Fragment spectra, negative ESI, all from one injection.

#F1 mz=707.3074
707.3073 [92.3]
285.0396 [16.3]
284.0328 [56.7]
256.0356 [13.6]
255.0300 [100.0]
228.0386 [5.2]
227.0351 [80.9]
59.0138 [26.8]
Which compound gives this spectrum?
Best ion formula, uncertain: C39H47O12-. Confidence 0.58. Energy setting: 27.5.
Peak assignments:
- m/z 59.0138 C2H3O2-
- m/z 227.0351 C13H7O4-
- m/z 284.0328 C15H8O6-•
- m/z 707.3073 C39H47O12- precursor
Chance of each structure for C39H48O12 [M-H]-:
- CCC=CCC=CCC=CCCCCCCCC(=O)OCC1OC(Oc2c(-c3ccc(O)cc3)oc3cc(O)cc(O)c3c2=O)C(O)C(O)C1O (in silico) 15%
- none of these 85%

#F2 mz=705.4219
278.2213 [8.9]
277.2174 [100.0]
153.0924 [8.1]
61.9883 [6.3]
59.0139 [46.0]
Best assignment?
Low-mass fragments fit 153.0924 C9H13O2-, 59.0139 C2H3O2-. Formula: undetermined. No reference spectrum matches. Energy setting: 27.5.

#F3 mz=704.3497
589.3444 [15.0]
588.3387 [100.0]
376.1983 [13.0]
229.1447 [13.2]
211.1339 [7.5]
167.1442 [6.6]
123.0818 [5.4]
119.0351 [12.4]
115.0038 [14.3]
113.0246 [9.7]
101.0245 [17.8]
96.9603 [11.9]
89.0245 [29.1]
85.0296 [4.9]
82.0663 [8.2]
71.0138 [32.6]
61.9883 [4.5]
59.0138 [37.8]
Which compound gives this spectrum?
Low-mass fragments fit 167.1442 C11H19O-, 123.0818 C8H11O-, 119.0351 C4H7O4-, 115.0038 C4H3O4-, 113.0246 C5H5O3-, 101.0245 C4H5O3-, 89.0245 C3H5O3-, 82.0663 C5H8N-, 71.0138 C3H3O2-, 59.0138 C2H3O2-. Formula: undetermined. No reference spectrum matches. Energy setting: 27.5.

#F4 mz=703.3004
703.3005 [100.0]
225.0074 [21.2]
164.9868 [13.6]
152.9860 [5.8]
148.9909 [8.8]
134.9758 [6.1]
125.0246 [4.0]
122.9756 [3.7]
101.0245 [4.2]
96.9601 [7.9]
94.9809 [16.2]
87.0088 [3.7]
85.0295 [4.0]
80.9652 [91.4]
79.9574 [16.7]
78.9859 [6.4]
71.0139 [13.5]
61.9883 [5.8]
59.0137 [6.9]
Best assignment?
Low-mass fragments fit 71.0139 C3H3O2-, 59.0137 C2H3O2-. Formula: undetermined. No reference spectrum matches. Energy setting: 27.5.

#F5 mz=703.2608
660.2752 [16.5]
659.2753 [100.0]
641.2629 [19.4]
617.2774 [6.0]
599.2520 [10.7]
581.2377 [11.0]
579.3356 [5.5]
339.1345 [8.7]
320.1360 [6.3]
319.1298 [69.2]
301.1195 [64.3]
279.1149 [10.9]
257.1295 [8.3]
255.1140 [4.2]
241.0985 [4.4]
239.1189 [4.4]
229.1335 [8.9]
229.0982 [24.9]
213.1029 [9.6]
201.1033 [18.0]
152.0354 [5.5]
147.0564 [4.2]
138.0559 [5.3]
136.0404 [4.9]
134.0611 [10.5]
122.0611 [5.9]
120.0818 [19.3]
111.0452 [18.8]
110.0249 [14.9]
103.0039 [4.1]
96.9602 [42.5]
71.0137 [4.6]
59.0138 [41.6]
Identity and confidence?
Low-mass fragments fit 152.0354 C7H6NO3-, 138.0559 C7H8NO2-, 134.0611 C8H8NO-, 122.0611 C7H8NO-, 120.0818 C8H10N-, 111.0452 C6H7O2-, 110.0249 C5H4NO2-, 59.0138 C2H3O2-. Formula: undetermined. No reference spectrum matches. Energy setting: 27.5.

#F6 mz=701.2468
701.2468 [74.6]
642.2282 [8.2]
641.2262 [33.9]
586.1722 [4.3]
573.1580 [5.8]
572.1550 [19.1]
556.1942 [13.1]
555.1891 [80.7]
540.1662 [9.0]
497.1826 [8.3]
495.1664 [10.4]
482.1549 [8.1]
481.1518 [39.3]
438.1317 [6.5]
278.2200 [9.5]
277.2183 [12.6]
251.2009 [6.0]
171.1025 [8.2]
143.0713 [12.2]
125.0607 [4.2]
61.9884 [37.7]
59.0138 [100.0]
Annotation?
Precursor loses C2H4O2 to 641.2262, C6H10O4 to 555.1891. Low-mass fragments fit 143.0713 C7H11O3-, 59.0138 C2H3O2-. Tentative formulas, best first: C36H37N4O11-, score 0.12. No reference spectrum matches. Energy setting: 27.5.

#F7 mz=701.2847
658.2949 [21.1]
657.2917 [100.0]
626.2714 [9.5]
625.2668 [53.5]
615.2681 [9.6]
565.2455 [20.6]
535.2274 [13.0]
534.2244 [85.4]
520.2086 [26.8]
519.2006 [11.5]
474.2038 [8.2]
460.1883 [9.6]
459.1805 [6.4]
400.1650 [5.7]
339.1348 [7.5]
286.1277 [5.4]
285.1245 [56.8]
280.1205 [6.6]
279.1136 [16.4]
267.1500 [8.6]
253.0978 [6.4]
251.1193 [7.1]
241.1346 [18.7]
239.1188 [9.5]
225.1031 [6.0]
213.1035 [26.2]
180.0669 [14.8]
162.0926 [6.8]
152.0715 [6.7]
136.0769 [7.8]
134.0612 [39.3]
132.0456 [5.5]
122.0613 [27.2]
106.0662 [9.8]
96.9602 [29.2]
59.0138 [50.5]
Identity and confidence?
Low-mass fragments fit 162.0926 C10H12NO-, 136.0769 C8H10NO-, 134.0612 C8H8NO-, 132.0456 C8H6NO-, 122.0613 C7H8NO-, 106.0662 C7H8N-, 59.0138 C2H3O2-. Formula: undetermined. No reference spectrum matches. Energy setting: 27.5.

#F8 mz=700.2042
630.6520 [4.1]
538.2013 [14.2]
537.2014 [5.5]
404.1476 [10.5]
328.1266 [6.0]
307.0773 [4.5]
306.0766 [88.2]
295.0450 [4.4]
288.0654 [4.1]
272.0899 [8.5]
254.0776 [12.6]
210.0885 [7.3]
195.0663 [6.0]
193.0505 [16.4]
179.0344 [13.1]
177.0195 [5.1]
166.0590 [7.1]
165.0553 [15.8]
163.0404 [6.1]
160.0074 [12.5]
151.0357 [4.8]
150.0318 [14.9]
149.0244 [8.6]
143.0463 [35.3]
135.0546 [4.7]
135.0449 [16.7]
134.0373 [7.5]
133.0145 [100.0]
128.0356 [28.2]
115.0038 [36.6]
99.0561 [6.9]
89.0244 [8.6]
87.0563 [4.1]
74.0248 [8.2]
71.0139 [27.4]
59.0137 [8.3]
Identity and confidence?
Low-mass fragments fit 149.0244 C8H5O3-, 143.0463 C5H7N2O3-, 128.0356 C5H6NO3-, 115.0038 C4H3O4-, 89.0244 C3H5O3-, 74.0248 C2H4NO2-, 71.0139 C3H3O2-, 59.0137 C2H3O2-. Formula: undetermined. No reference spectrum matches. Energy setting: 27.5.

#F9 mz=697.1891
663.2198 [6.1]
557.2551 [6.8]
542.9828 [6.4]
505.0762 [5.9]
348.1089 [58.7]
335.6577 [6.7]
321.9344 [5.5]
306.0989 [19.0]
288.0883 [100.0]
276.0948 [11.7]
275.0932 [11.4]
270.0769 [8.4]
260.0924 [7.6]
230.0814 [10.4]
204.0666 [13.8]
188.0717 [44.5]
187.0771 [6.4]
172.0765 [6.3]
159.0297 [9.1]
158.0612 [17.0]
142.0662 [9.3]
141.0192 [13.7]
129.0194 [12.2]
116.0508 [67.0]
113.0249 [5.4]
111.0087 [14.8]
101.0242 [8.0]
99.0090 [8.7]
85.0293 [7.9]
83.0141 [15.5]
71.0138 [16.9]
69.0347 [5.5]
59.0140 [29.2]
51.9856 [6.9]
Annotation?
Low-mass fragments fit 158.0612 C10H8NO-, 142.0662 C10H8N-, 129.0194 C5H5O4-, 116.0508 C8H6N-, 113.0249 C5H5O3-, 111.0087 C5H3O3-, 99.0090 C4H3O3-, 85.0293 C4H5O2-, 83.0141 C4H3O2-, 71.0138 C3H3O2-, 69.0347 C4H5O-, 59.0140 C2H3O2-. Formula: undetermined. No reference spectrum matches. Energy setting: 27.5.

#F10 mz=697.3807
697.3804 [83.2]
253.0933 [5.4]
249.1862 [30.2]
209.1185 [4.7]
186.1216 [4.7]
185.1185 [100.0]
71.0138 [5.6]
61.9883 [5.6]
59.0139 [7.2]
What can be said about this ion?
Low-mass fragments fit 71.0138 C3H3O2-, 59.0139 C2H3O2-. Formula: undetermined. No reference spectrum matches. Energy setting: 27.5.

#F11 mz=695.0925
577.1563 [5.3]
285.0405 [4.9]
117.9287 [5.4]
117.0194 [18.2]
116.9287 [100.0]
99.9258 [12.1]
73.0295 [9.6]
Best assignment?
Low-mass fragments fit 117.0194 C4H5O4-, 73.0295 C3H5O2-. Formula: undetermined. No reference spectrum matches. Energy setting: 27.5.

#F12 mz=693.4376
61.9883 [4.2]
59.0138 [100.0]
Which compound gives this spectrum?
Best ion formula, uncertain: C42H61O8-. Confidence 0.67. Energy setting: 27.5.
Peak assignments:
- m/z 59.0138 C2H3O2-

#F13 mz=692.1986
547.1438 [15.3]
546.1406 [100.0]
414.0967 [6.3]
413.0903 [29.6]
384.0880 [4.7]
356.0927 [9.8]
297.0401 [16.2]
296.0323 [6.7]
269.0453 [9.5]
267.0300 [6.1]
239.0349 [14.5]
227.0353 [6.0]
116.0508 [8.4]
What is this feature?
Precursor loses C6H10O4 to 546.1406. Low-mass fragments fit 116.0508 C8H6N-. Formula: undetermined. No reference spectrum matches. Energy setting: 27.5.

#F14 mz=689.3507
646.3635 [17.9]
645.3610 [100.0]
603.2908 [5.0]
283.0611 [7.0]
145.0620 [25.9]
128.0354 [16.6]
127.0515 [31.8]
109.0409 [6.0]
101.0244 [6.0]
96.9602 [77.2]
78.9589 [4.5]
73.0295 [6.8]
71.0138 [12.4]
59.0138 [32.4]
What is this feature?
Precursor loses CO2 to 645.3610. Low-mass fragments fit 145.0620 C5H9N2O3-, 128.0354 C5H6NO3-, 127.0515 C5H7N2O2-, 109.0409 C5H5N2O-, 101.0244 C4H5O3-, 73.0295 C3H5O2-, 71.0138 C3H3O2-, 59.0138 C2H3O2-. Formula: undetermined. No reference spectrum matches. Energy setting: 27.5.

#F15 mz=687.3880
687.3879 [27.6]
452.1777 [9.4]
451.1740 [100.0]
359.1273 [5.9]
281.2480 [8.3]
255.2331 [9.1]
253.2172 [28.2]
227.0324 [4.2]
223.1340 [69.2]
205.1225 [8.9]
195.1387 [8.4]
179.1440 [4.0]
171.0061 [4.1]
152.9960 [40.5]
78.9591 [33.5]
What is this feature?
C35H60O11P-; most likely C35H61O11P as [M-H]-. No structure assigned. Class: Glycerophospholipids. Confidence 0.93. Energy setting: 27.5.
Peak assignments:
- m/z 78.9591 O3P-
- m/z 152.9960 C3H6O5P-
- m/z 171.0061 C3H8O6P-
- m/z 179.1440 C12H19O-
- m/z 195.1387 C12H19O2-
- m/z 223.1340 C13H19O3-
- m/z 227.0324 C6H12O7P-
- m/z 253.2172 C16H29O2-
- m/z 255.2331 C16H31O2-
- m/z 359.1273 C16H24O7P-
- m/z 451.1740 C19H32O10P-
- m/z 687.3879 C35H60O11P- precursor

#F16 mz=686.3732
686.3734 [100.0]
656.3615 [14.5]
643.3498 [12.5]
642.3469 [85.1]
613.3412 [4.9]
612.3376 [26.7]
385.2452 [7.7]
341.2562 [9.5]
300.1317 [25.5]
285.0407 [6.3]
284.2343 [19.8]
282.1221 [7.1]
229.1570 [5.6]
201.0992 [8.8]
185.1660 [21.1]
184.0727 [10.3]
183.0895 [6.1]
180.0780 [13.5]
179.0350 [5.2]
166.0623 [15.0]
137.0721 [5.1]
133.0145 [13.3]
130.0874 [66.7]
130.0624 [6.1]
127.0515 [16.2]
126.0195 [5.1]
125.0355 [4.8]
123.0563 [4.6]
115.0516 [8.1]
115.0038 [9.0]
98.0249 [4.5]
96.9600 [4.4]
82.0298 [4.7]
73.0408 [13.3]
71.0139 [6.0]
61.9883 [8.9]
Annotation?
Low-mass fragments fit 166.0623 C7H8N3O2-, 137.0721 C7H9N2O-, 130.0874 C6H12NO2-, 127.0515 C5H7N2O2-, 126.0195 C5H4NO3-, 123.0563 C6H7N2O-, 115.0516 C4H7N2O2-, 115.0038 C4H3O4-, 98.0249 C4H4NO2-, 82.0298 C4H4NO-, 73.0408 C2H5N2O-, 71.0139 C3H3O2-. Formula: undetermined. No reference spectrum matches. Energy setting: 27.5.

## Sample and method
Study organism: Raphanus sativus
Mass spectrometer: Q Exactive
Data set: Reference metabolome of Raphanus sativus, several tissues, redundant spectra removed
